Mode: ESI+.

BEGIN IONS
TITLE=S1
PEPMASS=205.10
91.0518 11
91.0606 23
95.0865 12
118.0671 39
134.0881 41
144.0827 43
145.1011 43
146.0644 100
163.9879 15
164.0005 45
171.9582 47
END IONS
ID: Likely inorganic or metal-containing ion. This scan alone may not settle the call. (p = 0.78). Retention 434 s.

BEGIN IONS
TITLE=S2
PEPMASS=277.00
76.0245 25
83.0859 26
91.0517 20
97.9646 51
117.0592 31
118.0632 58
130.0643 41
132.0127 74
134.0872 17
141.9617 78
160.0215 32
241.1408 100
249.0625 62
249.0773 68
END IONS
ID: Likely inorganic or metal-containing ion. This scan alone may not settle the call. (p = 0.78). Retention 434 s.

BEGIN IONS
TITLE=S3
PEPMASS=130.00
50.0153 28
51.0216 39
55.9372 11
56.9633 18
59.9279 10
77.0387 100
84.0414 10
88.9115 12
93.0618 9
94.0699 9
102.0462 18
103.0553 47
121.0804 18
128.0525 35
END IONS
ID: Likely inorganic or metal-containing ion. This scan alone may not settle the call. (p = 0.78). Retention 434 s.

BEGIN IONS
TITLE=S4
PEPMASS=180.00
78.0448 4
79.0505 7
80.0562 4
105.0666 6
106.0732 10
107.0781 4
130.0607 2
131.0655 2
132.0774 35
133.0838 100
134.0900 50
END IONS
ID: Likely inorganic or metal-containing ion. This scan alone may not settle the call. (p = 0.78). Retention 434 s.

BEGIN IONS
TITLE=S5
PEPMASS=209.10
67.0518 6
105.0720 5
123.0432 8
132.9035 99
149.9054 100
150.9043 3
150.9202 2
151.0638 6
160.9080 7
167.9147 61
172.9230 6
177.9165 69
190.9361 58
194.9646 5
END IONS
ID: Likely inorganic or metal-containing ion. (p = 0.80). Retention 435 s.

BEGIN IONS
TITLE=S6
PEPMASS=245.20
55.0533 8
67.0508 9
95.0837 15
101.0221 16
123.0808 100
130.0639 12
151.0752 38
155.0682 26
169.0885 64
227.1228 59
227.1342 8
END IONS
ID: Likely inorganic or metal-containing ion. This scan alone may not settle the call. (p = 0.78). Retention 435 s.

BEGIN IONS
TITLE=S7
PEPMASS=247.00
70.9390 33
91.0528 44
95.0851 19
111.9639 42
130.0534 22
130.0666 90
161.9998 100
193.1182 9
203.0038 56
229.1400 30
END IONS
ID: Likely inorganic or metal-containing ion. This scan alone may not settle the call. (p = 0.78). Retention 435 s.

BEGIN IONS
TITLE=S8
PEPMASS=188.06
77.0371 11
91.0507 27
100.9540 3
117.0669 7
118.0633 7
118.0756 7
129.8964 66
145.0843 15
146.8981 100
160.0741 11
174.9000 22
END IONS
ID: Likely inorganic or metal-containing ion. (p = 0.80). Retention 436 s.

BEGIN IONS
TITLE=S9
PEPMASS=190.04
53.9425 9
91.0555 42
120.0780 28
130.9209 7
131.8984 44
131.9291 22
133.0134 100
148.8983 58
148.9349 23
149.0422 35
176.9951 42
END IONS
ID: Likely inorganic or metal-containing ion. This scan alone may not settle the call. (p = 0.78). Retention 436 s.

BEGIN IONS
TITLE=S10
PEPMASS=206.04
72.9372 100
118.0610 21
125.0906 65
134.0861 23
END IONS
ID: Likely inorganic or metal-containing ion. This scan alone may not settle the call. (p = 0.78). Retention 436 s.

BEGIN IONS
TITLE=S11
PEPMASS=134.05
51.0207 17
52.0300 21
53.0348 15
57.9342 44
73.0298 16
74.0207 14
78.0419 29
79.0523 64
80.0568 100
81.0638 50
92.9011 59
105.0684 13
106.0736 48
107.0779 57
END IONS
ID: Likely inorganic or metal-containing ion. This scan alone may not settle the call. (p = 0.78). Retention 436 s.

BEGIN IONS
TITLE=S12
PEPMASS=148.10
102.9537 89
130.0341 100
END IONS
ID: Likely inorganic or metal-containing ion. This scan alone may not settle the call. (p = 0.78). Retention 436 s.

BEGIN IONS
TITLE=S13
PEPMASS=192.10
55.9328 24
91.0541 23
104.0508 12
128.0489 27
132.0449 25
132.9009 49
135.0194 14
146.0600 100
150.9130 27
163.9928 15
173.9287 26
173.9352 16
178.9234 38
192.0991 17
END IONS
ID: Small ions: 91.0541 C7H7+. No confident formula. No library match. Retention 436 s.

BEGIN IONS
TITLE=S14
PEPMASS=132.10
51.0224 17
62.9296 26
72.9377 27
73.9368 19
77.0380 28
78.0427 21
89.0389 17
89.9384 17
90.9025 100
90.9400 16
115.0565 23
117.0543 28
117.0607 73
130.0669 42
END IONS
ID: No confident formula. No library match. Retention 436 s.

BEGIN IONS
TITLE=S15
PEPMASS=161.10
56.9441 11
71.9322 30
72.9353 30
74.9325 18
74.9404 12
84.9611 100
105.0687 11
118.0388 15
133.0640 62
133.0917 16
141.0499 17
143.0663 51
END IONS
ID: Likely inorganic or metal-containing ion. This scan alone may not settle the call. (p = 0.78). Retention 436 s.

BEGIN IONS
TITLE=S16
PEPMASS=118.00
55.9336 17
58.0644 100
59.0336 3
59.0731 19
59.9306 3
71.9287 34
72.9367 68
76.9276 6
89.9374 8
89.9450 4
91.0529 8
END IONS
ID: Likely inorganic or metal-containing ion. (p = 0.80). Retention 437 s.

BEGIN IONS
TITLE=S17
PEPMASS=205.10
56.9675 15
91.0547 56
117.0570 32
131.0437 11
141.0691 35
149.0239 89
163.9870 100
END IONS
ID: Likely inorganic or metal-containing ion. This scan alone may not settle the call. (p = 0.78). Retention 437 s.

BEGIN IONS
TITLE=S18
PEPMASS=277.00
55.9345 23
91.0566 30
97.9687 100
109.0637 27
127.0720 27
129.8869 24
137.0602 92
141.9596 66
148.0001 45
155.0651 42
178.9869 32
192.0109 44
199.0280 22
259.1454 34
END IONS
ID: Likely inorganic or metal-containing ion. This scan alone may not settle the call. (p = 0.78) The spectrum may be mixed. Retention 437 s.

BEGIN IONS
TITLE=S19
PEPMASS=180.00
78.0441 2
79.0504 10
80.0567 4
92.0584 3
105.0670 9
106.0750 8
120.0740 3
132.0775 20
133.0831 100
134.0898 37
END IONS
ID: Likely inorganic or metal-containing ion. This scan alone may not settle the call. (p = 0.78). Retention 437 s.

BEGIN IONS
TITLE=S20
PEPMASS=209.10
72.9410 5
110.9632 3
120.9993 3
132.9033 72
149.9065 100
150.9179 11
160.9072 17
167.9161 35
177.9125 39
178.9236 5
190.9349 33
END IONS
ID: Likely inorganic or metal-containing ion. (p = 0.80). Retention 437 s.

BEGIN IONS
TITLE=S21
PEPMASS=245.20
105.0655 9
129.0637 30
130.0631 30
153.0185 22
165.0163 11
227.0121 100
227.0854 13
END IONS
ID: Likely inorganic or metal-containing ion. This scan alone may not settle the call. (p = 0.78). Retention 437 s.

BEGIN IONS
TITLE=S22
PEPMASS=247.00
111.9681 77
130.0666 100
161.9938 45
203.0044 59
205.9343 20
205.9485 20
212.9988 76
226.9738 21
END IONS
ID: Likely inorganic or metal-containing ion. This scan alone may not settle the call. (p = 0.78). Retention 437 s.

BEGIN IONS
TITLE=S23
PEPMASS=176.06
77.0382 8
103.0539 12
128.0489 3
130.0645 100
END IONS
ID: Likely inorganic or metal-containing ion. This scan alone may not settle the call. (p = 0.78). Retention 438 s.

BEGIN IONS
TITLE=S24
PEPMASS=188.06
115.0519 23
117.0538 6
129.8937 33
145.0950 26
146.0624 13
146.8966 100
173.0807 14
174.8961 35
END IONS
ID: Likely inorganic or metal-containing ion. This scan alone may not settle the call. (p = 0.78). Retention 438 s.

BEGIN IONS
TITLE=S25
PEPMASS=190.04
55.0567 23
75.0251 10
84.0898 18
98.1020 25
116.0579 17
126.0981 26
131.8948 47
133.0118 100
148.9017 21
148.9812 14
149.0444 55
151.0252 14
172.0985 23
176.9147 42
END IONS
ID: Likely inorganic or metal-containing ion. This scan alone may not settle the call. (p = 0.78). Retention 438 s.

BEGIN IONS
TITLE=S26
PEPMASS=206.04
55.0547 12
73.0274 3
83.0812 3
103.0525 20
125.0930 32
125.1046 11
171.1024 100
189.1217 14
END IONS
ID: Likely inorganic or metal-containing ion. This scan alone may not settle the call. (p = 0.78). Retention 438 s.

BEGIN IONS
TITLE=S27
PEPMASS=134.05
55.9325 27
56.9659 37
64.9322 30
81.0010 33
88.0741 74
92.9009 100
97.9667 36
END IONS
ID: Likely inorganic or metal-containing ion. This scan alone may not settle the call. (p = 0.78). Retention 438 s.

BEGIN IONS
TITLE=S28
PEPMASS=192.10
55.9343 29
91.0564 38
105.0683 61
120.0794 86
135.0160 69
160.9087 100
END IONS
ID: Likely inorganic or metal-containing ion. This scan alone may not settle the call. (p = 0.78). Retention 439 s.

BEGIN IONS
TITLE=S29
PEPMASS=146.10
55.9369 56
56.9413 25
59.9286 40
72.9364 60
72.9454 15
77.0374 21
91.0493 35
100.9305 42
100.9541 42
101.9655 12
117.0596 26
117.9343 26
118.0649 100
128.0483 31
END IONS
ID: Likely inorganic or metal-containing ion. This scan alone may not settle the call. (p = 0.78). Retention 439 s.

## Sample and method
Sample origin: Mus musculus
Mass spectrometer: ABI Sciex 5600 TripleTOF
Study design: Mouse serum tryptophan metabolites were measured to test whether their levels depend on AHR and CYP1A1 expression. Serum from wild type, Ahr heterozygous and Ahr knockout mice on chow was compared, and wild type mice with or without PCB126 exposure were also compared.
Genotype: Ahr knockout (Ahr-/-)
Treatment: none (chow diet)
Material: serum
Run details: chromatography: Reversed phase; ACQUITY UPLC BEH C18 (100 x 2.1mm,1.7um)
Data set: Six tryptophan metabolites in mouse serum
